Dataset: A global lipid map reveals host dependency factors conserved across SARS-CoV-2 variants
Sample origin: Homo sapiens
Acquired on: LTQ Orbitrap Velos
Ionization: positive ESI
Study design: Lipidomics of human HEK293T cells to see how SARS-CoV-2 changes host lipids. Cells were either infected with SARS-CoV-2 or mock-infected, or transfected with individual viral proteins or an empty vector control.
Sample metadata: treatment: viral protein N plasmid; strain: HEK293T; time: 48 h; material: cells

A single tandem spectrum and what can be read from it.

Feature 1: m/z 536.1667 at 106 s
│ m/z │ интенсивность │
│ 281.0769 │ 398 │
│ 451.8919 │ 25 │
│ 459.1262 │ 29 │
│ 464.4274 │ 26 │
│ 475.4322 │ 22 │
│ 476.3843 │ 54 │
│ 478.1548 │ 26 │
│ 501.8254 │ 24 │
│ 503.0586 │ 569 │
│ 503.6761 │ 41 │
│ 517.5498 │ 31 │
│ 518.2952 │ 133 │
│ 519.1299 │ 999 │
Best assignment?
Reads as siloxane background ion. A better scan would help confirm this.
